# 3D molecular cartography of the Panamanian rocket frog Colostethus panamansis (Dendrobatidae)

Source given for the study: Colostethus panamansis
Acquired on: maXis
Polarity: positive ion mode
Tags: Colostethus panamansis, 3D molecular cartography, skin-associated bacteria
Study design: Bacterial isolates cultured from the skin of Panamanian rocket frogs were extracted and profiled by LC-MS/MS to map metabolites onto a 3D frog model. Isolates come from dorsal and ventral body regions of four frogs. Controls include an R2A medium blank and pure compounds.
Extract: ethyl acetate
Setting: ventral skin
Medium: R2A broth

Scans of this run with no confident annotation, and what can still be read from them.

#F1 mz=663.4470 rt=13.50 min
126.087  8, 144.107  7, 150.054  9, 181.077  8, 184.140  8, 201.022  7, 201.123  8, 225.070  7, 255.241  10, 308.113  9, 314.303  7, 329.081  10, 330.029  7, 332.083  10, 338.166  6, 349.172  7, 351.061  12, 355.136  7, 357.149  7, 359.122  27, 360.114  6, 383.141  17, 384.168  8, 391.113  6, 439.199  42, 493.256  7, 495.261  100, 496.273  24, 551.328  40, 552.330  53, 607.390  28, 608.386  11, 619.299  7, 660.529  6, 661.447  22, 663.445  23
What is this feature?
[M+H]+ of C42H63O4P; a weak lead is Tris(2,4-di-tert-butylphenyl)phosphate, CC(C)(C)c1ccc(OP(=O)(Oc2ccc(C(C)(C)C)cc2C(C)(C)C)Oc2ccc(C(C)(C)C)cc2C(C)(C)C)c(C(C)(C)C)c1 or something close to it. This scan alone may not settle the call. Estimated probability 0.63.
Peaks:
  607.390 C38H56O4P+ (C4H8 lost)
  551.328 C34H48O4P+
  495.261 C30H40O4P+
  493.256 C30H38O4P+
  439.199 C26H32O4P+
  383.141 C22H24O4P+
Chance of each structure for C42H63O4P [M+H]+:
  Tris(2,4-di-tert-butylphenyl)phosphate, CC(C)(C)c1ccc(OP(=O)(Oc2ccc(C(C)(C)C)cc2C(C)(C)C)Oc2ccc(C(C)(C)C)cc2C(C)(C)C)c(C(C)(C)C)c1 (0.32)
  tris(2,3-ditert-butylphenyl) phosphate, CC(C)(C)c1cccc(OP(=O)(Oc2cccc(C(C)(C)C)c2C(C)(C)C)Oc2cccc(C(C)(C)C)c2C(C)(C)C)c1C(C)(C)C (0.03)
  other (0.65)

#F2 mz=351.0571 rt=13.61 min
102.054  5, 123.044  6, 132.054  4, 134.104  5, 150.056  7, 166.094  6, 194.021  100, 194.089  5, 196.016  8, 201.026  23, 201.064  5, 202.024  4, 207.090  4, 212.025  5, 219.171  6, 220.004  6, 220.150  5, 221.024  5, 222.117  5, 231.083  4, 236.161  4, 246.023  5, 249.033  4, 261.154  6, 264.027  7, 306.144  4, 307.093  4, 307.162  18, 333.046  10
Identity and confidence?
Small ions: 102.054 C4H8NO2+. Ranked ion formulas (unconfirmed): C11H16N2O9P+, score 0.21.

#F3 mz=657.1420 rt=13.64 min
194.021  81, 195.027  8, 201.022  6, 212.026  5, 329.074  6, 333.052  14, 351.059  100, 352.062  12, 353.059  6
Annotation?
Ranked ion formulas (unconfirmed): C29H30NaO16+, score 0.13.

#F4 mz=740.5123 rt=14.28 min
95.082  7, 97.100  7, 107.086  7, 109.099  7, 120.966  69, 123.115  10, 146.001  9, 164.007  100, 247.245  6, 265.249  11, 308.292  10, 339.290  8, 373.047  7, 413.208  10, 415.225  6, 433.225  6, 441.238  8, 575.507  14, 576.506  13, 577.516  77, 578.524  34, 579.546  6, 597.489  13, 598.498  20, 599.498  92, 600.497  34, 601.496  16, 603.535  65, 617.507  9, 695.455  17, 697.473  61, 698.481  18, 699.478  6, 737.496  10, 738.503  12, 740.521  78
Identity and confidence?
Losses from the precursor: C2H7N to 695.455, C2H8NO4P to 599.498. Small ions: 97.100 C7H13+.

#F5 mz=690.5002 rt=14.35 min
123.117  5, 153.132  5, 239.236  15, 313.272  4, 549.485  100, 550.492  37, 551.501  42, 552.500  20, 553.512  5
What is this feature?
Likely formula C37H72NO8P ([M+H]+, ion C37H73NO8P+). Likely class: Glycerophospholipids. Estimated probability 0.92.
Peaks:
  552.500 C34H66NO4+
  550.492 C31H69NO4P+
  549.485 C35H65O4+
  313.272 C19H37O3+
  239.236 C16H31O+
  123.117 C9H15+

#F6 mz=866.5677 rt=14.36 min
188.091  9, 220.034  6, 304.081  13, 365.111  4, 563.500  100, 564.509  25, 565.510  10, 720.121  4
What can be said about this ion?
Tentative composition C44H85NO13P+. Estimated probability 0.66.
Peaks:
  564.509 C32H71NO4P+
  188.091 C8H14NO4+

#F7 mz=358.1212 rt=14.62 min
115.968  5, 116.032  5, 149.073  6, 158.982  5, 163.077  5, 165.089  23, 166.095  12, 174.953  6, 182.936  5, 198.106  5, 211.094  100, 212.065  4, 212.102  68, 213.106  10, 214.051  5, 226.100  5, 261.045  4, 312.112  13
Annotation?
Ranked ion formulas (unconfirmed): C18H17FN3O4+, score 0.53. The first would be C18H16FN3O4 as [M+H]+. Assuming C18H17FN3O4+: assigned ions: 312.112 C17H15FN3O2+, 212.065 C8H10N3O4+, 211.094 C15H12F+, 158.982 C4FN2O4+, 149.073 C5H10FN2O2+, 116.032 C4H6NO3+.

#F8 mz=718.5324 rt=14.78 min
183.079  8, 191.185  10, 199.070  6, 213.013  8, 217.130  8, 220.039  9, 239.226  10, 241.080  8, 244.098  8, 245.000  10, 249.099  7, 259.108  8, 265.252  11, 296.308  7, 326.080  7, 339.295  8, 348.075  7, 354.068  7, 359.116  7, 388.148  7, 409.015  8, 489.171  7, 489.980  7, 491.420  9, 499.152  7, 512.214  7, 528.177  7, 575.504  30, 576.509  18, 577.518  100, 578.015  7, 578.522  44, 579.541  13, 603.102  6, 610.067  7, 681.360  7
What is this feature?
Likely formula C39H76NO8P ([M+H]+, ion C39H77NO8P+). Estimated probability 0.74.
Peaks:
  579.541 C37H71O4+
  577.518 C37H69O4+
  576.509 C33H71NO4P+
  575.504 C37H67O4+
  491.420 C28H60O4P+
  265.252 C18H33O+
  259.108 C12H20O4P+
  244.098 C14H14NO3+

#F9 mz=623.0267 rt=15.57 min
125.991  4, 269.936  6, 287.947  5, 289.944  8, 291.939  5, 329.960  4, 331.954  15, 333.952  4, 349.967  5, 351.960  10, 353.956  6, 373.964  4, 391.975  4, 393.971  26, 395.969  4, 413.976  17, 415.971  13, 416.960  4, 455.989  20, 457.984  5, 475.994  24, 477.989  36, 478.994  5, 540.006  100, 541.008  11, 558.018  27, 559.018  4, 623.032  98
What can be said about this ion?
Reads as inorganic or metal-containing ion. Estimated probability 0.80.

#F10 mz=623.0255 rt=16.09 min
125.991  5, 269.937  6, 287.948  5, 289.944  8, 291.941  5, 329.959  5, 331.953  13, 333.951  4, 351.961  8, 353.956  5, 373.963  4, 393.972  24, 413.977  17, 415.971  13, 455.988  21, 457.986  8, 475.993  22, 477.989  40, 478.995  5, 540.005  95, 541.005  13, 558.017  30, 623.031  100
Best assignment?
Reads as inorganic or metal-containing ion. Estimated probability 0.80.

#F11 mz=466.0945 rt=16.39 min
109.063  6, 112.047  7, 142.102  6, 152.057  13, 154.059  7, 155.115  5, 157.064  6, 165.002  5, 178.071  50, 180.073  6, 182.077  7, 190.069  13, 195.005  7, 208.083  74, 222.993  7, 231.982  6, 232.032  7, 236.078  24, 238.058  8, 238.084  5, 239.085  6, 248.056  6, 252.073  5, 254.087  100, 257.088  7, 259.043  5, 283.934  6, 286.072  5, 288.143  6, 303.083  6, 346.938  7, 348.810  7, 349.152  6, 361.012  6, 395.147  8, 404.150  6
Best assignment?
Likely formula C14H20N5O11P ([M+H]+, ion C14H21N5O11P+). Likely class: Purine nucleotides. This scan alone may not settle the call. Estimated probability 0.80.
Peaks:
  182.077 C4H12N3O5+
  165.002 C4H5O7+
Chance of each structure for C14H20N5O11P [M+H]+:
  O=C(O)C(CCO)Nc1nc2c(ncn2C2OC(COP(=O)(O)O)C(O)C2O)c(=O)[nH]1 (0.14)
  CC(Nc1nc2c(ncn2C2OC(COP(=O)(O)O)C(O)C2O)c(=O)[nH]1)C(O)C(=O)O (in silico) (0.05)
  other (0.81)

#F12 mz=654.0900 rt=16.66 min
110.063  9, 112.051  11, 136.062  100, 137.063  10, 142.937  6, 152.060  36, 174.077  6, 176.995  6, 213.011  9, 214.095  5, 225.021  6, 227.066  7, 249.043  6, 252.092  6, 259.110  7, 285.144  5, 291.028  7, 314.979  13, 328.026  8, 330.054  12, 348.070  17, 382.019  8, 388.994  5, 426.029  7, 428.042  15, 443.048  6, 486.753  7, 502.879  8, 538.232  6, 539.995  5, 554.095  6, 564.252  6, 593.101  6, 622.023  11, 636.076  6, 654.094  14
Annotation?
Tentative composition C19H26N7O15P2+. This scan alone may not settle the call. Estimated probability 0.59.
Chance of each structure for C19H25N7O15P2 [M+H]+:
  Nc1ncnc2c1ncn2C1OC(CO)C(OP(=O)(O)OCC2OC(n3ccc(=O)[nH]c3=O)C(O)C2OP(=O)(O)O)C1O (0.12)
  Nc1ncnc2c1ncn2C1OC(COP(=O)(O)OP(=O)(O)OCC2OC(n3ccc(=O)[nH]c3=O)C(O)C2O)C(O)C1O (0.03)
  other (0.85)

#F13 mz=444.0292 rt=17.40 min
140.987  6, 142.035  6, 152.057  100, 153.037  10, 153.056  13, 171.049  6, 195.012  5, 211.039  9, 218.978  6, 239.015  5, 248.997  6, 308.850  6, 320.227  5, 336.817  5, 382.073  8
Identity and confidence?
Unassigned.

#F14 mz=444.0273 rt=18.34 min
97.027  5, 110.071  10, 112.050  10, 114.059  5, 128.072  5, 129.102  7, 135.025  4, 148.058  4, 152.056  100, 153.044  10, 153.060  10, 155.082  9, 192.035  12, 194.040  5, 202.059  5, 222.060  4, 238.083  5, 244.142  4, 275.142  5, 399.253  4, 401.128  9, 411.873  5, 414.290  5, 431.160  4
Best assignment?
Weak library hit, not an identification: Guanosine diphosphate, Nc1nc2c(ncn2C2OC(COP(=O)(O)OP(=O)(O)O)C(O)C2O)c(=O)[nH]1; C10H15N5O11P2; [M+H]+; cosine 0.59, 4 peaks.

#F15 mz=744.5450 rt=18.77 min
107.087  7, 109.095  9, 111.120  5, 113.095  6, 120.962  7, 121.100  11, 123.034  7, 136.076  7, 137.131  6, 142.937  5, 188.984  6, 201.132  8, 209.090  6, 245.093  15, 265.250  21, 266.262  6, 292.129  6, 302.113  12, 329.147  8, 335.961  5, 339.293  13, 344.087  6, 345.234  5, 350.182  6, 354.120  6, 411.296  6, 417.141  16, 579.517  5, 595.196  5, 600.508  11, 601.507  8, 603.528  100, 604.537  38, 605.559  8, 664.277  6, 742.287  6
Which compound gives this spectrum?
Losses from the precursor: C2H8NO4P to 603.528. Small ions: 107.087 C8H11+.

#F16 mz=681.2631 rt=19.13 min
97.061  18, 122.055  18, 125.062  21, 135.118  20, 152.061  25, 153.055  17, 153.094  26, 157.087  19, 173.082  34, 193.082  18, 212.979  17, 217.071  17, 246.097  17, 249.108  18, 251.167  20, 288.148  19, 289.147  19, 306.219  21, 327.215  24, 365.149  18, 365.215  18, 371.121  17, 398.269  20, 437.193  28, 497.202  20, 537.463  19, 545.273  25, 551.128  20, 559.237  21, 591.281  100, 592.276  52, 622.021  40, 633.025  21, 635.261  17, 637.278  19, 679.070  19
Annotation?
Losses from the precursor: CO2 to 637.278, CH2O2 to 635.261. Small ions: 135.118 C10H15+.
